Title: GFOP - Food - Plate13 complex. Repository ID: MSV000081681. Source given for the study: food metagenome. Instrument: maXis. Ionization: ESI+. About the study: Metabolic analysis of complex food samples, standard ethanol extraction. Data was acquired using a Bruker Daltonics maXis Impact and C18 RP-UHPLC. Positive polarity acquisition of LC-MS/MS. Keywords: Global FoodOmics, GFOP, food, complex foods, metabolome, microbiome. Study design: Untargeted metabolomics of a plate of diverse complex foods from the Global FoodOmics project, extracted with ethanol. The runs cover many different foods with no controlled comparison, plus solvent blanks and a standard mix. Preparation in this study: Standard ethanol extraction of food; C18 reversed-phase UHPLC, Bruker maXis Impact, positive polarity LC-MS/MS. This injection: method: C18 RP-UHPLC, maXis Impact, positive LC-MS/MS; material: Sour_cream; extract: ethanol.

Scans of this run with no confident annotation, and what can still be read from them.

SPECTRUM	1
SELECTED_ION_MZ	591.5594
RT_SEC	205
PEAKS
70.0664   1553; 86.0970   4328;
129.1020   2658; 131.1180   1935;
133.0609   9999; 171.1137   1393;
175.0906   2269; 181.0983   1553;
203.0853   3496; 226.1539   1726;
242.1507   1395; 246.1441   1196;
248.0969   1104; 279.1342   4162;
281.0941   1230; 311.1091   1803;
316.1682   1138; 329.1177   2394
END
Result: Fragments with one fitting formula: 86.0970 C5H12N+, 70.0664 C4H8N+. Formula: undetermined. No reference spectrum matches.

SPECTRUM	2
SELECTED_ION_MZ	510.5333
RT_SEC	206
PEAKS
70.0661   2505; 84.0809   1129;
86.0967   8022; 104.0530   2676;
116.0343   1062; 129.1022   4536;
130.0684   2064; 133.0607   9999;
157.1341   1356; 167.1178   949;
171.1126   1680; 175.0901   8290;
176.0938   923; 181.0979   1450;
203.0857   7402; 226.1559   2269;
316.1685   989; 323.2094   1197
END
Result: Fragments with one fitting formula: 86.0967 C5H12N+, 84.0809 C5H10N+, 70.0661 C4H8N+. Formula: undetermined. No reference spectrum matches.

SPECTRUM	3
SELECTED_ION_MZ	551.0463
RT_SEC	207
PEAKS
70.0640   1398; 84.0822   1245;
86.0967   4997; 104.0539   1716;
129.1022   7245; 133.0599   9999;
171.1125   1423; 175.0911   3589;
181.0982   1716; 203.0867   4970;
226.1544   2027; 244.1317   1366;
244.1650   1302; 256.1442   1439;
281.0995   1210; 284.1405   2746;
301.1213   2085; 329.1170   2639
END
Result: Fragments with one fitting formula: 86.0967 C5H12N+, 84.0822 C5H10N+, 70.0640 C4H8N+. Formula: undetermined. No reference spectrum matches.

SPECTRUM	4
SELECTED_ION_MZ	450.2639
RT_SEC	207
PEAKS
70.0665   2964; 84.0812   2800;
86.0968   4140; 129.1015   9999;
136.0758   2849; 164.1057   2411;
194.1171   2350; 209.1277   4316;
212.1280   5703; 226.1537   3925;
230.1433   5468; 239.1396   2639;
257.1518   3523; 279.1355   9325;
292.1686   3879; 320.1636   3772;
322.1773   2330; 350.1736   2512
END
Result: Fragments with one fitting formula: 86.0968 C5H12N+, 84.0812 C5H10N+, 70.0665 C4H8N+. Formula: undetermined. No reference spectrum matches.

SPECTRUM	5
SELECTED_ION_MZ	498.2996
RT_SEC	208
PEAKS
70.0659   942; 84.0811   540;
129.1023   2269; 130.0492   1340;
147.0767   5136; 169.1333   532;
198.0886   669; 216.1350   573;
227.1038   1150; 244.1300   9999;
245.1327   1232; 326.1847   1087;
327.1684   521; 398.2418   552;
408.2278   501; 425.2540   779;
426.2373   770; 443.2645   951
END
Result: Fragments with one fitting formula: 84.0811 C5H10N+, 70.0659 C4H8N+. Formula: undetermined. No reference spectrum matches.

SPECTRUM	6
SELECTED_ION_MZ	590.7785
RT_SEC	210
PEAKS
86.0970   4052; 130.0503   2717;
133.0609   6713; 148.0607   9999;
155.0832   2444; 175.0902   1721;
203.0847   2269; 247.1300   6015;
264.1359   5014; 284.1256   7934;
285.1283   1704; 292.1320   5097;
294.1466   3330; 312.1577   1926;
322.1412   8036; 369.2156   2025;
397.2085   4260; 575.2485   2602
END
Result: Fragments with one fitting formula: 86.0970 C5H12N+. Formula: undetermined. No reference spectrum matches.

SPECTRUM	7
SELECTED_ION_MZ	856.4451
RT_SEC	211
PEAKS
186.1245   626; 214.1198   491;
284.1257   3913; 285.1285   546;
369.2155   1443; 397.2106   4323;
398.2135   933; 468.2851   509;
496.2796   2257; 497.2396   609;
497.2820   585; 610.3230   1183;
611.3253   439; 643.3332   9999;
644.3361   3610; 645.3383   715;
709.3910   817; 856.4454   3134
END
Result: Ion formula probably C37H62N9O14+. This scan alone may not settle the call.

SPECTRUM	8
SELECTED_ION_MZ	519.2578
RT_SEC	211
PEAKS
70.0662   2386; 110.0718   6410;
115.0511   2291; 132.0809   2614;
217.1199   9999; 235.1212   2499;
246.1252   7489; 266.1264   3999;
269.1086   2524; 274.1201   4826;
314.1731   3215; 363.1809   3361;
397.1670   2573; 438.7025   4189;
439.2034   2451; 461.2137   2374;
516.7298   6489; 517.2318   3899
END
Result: Fragments with one fitting formula: 70.0662 C4H8N+. Formula: undetermined. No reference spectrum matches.
